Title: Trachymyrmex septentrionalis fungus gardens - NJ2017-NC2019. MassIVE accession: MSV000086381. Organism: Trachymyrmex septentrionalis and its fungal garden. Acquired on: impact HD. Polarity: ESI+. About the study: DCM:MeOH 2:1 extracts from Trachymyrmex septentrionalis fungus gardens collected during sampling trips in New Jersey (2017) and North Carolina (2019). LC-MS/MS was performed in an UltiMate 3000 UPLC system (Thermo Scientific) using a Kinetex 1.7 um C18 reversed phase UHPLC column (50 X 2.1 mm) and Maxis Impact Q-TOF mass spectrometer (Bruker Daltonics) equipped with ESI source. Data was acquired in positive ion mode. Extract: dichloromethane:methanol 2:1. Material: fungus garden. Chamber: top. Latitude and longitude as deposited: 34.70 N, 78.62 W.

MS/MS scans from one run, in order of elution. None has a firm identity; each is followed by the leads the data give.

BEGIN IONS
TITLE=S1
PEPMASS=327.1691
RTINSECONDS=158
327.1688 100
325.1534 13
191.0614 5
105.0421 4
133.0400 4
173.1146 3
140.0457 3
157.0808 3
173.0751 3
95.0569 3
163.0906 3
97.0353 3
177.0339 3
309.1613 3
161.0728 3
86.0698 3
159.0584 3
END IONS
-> Best ion formula, uncertain: C17H24N2NaO3+. A better scan would help confirm this.

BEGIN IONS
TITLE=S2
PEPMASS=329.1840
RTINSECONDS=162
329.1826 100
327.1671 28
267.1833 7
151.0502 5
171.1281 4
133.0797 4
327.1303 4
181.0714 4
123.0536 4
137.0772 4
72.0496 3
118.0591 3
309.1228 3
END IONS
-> Ion C17H26N2NaO3+, likely [M+Na]+ of C17H26N2O3; structure open.

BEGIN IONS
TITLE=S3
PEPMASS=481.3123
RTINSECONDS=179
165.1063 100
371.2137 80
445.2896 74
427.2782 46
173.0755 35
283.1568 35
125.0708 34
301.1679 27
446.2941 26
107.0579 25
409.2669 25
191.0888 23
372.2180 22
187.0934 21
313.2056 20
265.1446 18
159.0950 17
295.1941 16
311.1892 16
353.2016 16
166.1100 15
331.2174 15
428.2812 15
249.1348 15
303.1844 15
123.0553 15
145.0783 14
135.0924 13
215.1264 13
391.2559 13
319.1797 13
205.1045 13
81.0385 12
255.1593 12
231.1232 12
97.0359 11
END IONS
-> Precursor loses 2 H2O to 445.2896. Low-mass fragments fit 125.0708 C6H9N2O+, 123.0553 C6H7N2O+. No confident formula. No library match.

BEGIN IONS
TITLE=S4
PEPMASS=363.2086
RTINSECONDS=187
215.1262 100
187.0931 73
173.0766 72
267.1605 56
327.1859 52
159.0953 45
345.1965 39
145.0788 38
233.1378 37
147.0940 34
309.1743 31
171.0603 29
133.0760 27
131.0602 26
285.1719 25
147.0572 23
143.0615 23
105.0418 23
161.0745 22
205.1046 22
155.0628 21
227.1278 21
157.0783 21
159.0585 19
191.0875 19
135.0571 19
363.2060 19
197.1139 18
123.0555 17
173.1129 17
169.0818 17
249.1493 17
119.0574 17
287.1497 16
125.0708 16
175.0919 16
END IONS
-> Precursor loses H2O to 345.1965, 2 H2O to 327.1859. Low-mass fragments fit 133.0760 C8H9N2+, 131.0602 C8H7N2+, 125.0708 C6H9N2O+, 123.0555 C6H7N2O+. No confident formula. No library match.

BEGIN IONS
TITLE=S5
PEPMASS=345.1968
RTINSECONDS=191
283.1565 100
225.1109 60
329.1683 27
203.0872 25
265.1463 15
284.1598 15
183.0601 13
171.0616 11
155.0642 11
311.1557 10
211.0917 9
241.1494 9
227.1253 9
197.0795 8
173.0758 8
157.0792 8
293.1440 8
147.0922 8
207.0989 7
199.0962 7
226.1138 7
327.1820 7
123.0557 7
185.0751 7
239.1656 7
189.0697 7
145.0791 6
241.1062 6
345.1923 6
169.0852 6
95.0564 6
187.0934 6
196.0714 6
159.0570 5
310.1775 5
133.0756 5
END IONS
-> Low-mass fragments fit 133.0756 C8H9N2+, 123.0557 C6H7N2O+. No confident formula. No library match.

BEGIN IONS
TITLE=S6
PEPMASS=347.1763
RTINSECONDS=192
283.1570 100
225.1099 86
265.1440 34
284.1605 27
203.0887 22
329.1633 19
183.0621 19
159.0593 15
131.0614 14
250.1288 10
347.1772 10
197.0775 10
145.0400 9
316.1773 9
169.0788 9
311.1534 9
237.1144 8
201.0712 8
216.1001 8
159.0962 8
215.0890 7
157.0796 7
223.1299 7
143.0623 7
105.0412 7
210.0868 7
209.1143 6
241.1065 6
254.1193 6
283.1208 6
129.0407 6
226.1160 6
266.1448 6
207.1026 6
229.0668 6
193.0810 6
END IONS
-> Best ion formula, uncertain: C22H23N2O2+. This ion alone may not settle the call.

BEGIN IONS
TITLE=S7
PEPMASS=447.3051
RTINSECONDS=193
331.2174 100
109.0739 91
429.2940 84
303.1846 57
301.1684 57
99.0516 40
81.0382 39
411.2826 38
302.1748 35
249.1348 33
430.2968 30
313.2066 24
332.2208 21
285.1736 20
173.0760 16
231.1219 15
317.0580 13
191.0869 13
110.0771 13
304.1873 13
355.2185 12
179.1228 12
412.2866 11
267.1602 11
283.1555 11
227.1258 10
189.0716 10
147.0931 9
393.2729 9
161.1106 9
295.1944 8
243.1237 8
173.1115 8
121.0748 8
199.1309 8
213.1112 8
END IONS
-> Precursor loses H2O to 429.2940, 2 H2O to 411.2826. No confident formula. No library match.

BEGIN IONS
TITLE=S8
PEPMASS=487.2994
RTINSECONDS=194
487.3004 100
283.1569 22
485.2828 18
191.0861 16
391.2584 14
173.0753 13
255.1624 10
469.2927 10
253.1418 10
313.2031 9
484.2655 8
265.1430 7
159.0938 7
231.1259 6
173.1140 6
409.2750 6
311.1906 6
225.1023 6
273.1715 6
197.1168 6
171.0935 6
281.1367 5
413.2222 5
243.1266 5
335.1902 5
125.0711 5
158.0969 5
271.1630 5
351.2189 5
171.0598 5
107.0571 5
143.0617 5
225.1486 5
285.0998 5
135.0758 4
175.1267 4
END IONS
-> Low-mass fragments fit 158.0969 C11H12N+, 125.0711 C6H9N2O+. No confident formula. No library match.

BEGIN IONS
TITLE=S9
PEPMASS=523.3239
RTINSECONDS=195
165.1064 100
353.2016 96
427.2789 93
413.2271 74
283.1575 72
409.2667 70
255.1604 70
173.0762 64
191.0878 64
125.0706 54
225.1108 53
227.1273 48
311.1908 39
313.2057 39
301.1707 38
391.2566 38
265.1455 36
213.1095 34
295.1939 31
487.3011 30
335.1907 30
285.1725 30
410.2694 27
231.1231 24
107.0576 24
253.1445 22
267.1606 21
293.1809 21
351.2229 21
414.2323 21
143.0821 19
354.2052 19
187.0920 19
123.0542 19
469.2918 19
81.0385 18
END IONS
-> Precursor loses 2 H2O to 487.3011, 3 H2O to 469.2918. Low-mass fragments fit 125.0706 C6H9N2O+. No confident formula. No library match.

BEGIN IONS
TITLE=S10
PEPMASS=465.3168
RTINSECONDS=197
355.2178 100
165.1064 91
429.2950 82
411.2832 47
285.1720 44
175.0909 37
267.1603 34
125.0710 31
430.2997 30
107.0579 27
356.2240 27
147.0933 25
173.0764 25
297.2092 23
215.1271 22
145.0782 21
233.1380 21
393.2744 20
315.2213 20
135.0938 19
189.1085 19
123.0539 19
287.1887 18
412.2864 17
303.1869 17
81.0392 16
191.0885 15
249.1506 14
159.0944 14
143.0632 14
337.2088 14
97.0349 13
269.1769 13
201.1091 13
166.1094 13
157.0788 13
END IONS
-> Precursor loses 2 H2O to 429.2950, 3 H2O to 411.2832. Low-mass fragments fit 125.0710 C6H9N2O+. No confident formula. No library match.

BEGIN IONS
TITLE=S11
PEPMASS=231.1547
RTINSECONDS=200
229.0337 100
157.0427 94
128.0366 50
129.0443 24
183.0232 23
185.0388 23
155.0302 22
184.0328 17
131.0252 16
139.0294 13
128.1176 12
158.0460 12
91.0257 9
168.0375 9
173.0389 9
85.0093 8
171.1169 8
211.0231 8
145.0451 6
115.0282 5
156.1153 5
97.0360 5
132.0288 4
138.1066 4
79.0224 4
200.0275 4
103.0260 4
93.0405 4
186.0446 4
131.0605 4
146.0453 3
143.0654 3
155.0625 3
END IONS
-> No confident formula. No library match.

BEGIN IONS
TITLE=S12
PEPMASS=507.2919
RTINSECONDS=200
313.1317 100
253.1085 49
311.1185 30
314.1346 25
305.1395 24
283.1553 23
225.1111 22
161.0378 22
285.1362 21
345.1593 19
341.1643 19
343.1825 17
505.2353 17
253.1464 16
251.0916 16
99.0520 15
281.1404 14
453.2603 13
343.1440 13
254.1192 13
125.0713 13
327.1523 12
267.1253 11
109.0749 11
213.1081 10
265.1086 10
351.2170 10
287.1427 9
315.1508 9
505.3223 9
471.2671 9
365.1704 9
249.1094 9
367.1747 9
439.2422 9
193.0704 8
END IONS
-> Precursor loses 3 H2O to 453.2603. Low-mass fragments fit 125.0713 C6H9N2O+. No confident formula. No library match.

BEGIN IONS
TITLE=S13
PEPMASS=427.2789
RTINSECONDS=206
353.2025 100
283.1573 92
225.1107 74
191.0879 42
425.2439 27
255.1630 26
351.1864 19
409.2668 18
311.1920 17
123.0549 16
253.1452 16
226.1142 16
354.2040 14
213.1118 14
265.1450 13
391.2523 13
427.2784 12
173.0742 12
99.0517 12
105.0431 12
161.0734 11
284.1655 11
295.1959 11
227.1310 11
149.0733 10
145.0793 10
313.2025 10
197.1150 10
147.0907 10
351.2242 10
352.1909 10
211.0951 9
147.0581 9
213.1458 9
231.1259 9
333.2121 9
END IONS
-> Precursor loses H2O to 409.2668. Low-mass fragments fit 123.0549 C6H7N2O+. No confident formula. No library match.

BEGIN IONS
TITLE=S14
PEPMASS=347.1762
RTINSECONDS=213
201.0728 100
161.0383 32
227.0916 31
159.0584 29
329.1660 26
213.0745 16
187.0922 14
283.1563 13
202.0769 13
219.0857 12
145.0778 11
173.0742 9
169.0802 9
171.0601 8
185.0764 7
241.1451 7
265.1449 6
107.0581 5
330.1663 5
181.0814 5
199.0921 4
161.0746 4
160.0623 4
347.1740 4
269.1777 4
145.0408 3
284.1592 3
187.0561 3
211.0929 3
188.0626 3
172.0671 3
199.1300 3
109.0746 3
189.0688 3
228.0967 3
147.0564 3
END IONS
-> Precursor loses H2O to 329.1660. Best ion formula, uncertain: C22H23N2O2+. This ion alone may not settle the call. Much of the strong signal is not assigned to this ion.

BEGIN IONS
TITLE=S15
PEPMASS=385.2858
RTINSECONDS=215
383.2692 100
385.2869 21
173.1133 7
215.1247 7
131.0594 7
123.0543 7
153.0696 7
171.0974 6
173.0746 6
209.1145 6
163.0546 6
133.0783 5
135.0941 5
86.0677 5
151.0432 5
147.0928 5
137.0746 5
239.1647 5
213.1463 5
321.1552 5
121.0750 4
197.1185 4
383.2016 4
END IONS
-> Low-mass fragments fit 163.0546 C13H7+. Candidate ion formulas, none certain: C24H37N2O2+ (score 0.13, explains 27%). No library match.

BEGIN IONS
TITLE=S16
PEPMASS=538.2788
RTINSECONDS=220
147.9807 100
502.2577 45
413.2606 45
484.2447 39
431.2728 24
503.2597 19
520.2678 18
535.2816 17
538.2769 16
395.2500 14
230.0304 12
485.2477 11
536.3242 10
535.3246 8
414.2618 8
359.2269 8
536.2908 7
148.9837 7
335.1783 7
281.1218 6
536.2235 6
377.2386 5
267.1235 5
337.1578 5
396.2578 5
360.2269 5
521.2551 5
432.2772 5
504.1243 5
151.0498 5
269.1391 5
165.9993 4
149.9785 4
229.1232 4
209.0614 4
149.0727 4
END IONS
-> Precursor loses H2O to 520.2678, 2 H2O to 502.2577. No confident formula. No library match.
